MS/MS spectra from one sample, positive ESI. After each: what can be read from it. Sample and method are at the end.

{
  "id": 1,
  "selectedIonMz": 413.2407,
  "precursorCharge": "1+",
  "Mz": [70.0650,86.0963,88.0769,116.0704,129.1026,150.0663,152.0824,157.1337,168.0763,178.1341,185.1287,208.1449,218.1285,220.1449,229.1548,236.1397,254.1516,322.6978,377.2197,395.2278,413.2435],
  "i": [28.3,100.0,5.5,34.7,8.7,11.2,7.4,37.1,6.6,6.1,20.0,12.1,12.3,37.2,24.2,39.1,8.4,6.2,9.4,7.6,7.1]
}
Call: Tentative composition C19H33N4O6+. Confidence 0.64. It comes off at 4.2 min.
Peak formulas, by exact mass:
- 70.0650: C4H8N+
- 86.0963: C5H12N+
- 116.0704: C5H10NO2+
- 129.1026: C6H13N2O+
- 150.0663: C7H8N3O+
- 152.0824: C7H10N3O+
- 157.1337: C8H17N2O+
- 168.0763: C7H10N3O2+
- 178.1341: C10H16N3+
- 185.1287: C9H17N2O2+
- 208.1449: C11H18N3O+
- 218.1285: C12H16N3O+ (C7H17NO5 lost)
- 220.1449: C12H18N3O+ (C7H15NO5 lost)
- 229.1548: C11H21N2O3+ (C8H12N2O3 lost)
- 236.1397: C12H18N3O2+ (C7H15NO4 lost)
- 377.2197: C19H29N4O4+ (2 H2O lost)
- 395.2278: C19H31N4O5+ (H2O lost)
- 413.2435: C19H33N4O6+ (precursor)

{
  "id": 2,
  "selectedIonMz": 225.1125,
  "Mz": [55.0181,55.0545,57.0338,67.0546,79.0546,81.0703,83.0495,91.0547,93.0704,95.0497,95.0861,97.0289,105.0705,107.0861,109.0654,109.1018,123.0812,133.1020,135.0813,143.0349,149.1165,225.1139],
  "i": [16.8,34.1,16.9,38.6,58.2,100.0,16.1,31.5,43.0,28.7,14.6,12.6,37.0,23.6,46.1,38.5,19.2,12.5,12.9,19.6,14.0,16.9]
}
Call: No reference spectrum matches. No formula scored well. Neutral losses: C5H8O4 to 93.0704, C6H10O4 to 79.0546. By mass alone: 149.1165 C7H17O3+, 109.1018 C8H13+, 109.0654 C7H9O+, 107.0861 C8H11+, 105.0705 C8H9+, 97.0289 C5H5O2+, 95.0861 C7H11+, 95.0497 C6H7O+, 93.0704 C7H9+, 91.0547 C7H7+, 83.0495 C5H7O+, 81.0703 C6H9+, 79.0546 C6H7+, 67.0546 C5H7+, 57.0338 C3H5O+, 55.0545 C4H7+, 55.0181 C3H3O+. Often a marker: 91.0547 (benzyl or tropylium); isomers are possible. It comes off at 4.2 min.

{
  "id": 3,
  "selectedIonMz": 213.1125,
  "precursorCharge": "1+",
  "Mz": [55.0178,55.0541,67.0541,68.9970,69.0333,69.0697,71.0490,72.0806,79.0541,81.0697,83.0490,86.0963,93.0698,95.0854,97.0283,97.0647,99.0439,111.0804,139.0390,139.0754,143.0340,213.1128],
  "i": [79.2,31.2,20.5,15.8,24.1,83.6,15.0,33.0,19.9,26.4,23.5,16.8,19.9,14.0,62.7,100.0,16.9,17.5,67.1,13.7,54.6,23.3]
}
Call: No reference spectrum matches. No formula scored well. Neutral losses: C5H8O4 to 81.0697, C6H10O4 to 67.0541. By mass alone: 143.0340 C6H7O4+, 139.0390 C7H7O3+, 111.0804 C7H11O+, 99.0439 C5H7O2+, 97.0647 C6H9O+, 97.0283 C5H5O2+, 95.0854 C7H11+, 93.0698 C7H9+, 83.0490 C5H7O+, 81.0697 C6H9+, 79.0541 C6H7+, 72.0806 C4H10N+, 71.0490 C4H7O+, 69.0697 C5H9+, 69.0333 C4H5O+, 67.0541 C5H7+, 55.0541 C4H7+, 55.0178 C3H3O+. It comes off at 4.2 min.

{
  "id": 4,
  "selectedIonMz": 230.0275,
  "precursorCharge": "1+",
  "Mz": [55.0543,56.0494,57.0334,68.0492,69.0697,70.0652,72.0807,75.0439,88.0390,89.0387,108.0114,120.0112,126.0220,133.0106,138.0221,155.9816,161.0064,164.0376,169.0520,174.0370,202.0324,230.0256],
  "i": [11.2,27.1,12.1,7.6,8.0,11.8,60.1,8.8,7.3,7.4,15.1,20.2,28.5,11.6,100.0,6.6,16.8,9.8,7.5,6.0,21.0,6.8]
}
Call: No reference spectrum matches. No formula scored well. Neutral losses: CO to 202.0324. By mass alone: 89.0387 C7H5+, 88.0390 C3H6NO2+, 75.0439 C3H7O2+, 68.0492 C4H6N+. It comes off at 4.2 min.

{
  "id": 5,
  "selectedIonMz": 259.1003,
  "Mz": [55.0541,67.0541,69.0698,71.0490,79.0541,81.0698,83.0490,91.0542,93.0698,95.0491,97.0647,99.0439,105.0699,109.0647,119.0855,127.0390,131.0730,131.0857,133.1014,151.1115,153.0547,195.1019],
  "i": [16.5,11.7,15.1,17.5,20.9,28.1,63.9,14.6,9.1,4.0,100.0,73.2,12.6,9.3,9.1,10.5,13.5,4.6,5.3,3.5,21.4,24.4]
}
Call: Tentative composition C12H19O4S+. Confidence 0.77. It comes off at 4.2 min.
Peak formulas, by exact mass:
- 55.0541: C4H7+
- 67.0541: C5H7+ (C7H12O4S lost)
- 69.0698: C5H9+ (C7H10O4S lost)
- 71.0490: C4H7O+ (C8H12O3S lost)
- 79.0541: C6H7+ (C6H12O4S lost)
- 81.0698: C6H9+ (C6H10O4S lost)
- 83.0490: C5H7O+ (C7H12O3S lost)
- 91.0542: C7H7+ (C5H12O4S lost)
- 93.0698: C7H9+ (C5H10O4S lost)
- 97.0647: C6H9O+ (C6H10O3S lost)
- 99.0439: C5H7O2+ (C7H12O2S lost)
- 105.0699: C8H9+ (C4H10O4S lost)
- 109.0647: C7H9O+ (C5H10O3S lost)
- 119.0855: C9H11+ (C3H8O4S lost)
- 127.0390: C6H7O3+ (C6H12OS lost)
- 131.0857: C10H11+ (C2H8O4S lost)
- 133.1014: C10H13+ (C2H6O4S lost)
- 153.0547: C8H9O3+ (C4H10OS lost)
- 195.1019: C11H15O3+ (CH4OS lost)

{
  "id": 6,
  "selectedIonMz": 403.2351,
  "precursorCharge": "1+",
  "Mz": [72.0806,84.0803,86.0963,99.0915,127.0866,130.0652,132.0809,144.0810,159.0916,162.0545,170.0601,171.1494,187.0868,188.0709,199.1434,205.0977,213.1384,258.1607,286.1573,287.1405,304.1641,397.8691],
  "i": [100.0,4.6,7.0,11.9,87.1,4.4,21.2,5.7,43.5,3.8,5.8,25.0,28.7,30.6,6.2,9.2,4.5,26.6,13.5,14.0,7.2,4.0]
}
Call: Tentatively CC(C)C(N)C(=O)NC(Cc1c[nH]c2ccccc12)C(=O)NC(C(=O)O)C(C)C or a related isomer (C21H30N4O4, [M+H]+). Confidence 0.50. It comes off at 4.3 min.
Peak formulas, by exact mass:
- 72.0806: C4H10N+
- 84.0803: C5H10N+
- 86.0963: C5H12N+
- 99.0915: C5H11N2+
- 127.0866: C6H11N2O+
- 130.0652: C9H8N+
- 132.0809: C9H10N+
- 144.0810: C10H10N+
- 159.0916: C10H11N2+
- 170.0601: C11H8NO+
- 171.1494: C9H19N2O+
- 187.0868: C11H11N2O+
- 188.0709: C11H10NO2+
- 199.1434: C10H19N2O2+
- 205.0977: C11H13N2O2+ (C10H18N2O2 lost)
- 213.1384: C14H17N2+ (C7H14N2O4 lost)
- 258.1607: C15H20N3O+ (C6H11NO3 lost)
- 286.1573: C18H22O3+•
- 287.1405: C19H17N3+•
- 304.1641: C16H22N3O3+ (C5H9NO lost)
Structure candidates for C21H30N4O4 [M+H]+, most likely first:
- CC(C)C(N)C(=O)NC(Cc1c[nH]c2ccccc12)C(=O)NC(C(=O)O)C(C)C, p=0.50
- none of these, p=0.50

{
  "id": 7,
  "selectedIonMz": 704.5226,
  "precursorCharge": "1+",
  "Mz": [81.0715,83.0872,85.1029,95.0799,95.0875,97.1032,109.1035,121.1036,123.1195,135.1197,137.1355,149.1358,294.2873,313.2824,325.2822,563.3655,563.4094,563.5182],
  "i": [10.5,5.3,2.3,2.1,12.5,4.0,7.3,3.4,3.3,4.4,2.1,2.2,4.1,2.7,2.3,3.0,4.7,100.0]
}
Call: C38H75NO8P+; most likely C38H74NO8P as [M+H]+. No structure assigned. Confidence 0.85. It comes off at 4.2 min.
Structure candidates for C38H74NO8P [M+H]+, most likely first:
- CCCCCCCCCCCCCCCC(=O)OCC(COP(=O)(O)OCCN)OC(=O)CCCCCCCC1CC1CCCCCC, p=0.11
- CCCCCCCCCCCCCCCC(=O)OC(COC(=O)CCCCCCCC1CC1CCCCCC)COP(=O)(O)OCCN, p=0.05
- none of these, p=0.84

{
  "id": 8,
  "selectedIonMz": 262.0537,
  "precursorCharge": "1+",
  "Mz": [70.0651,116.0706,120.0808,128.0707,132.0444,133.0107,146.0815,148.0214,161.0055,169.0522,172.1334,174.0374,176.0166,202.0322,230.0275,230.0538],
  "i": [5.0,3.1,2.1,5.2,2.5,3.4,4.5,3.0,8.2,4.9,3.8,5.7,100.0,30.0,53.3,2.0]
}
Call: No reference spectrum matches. Candidate ion formulas, none certain: C13H12NO3S+ 0.86. If right, neutral C13H11NO3S, [M+H]+. Under C13H12NO3S+: fragments: 230.0275 C12H8NO2S+, 202.0322 C11H8NOS+, 176.0166 C9H6NOS+, 174.0374 C10H8NS+, 161.0055 C9H5OS+. Neutral losses: CH4O to 230.0275, C2H4O2 to 202.0322. It comes off at 4.2 min.

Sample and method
Organism: Streptomyces coelicolor
MS platform: Orbitrap ID-X
Method: Orbitrap ID-X LC-MS/MS
Extract: butanol
Data set: Non-targeted LC-MS/MS of culture extract of heterologous lasso peptide production strains
Keywords: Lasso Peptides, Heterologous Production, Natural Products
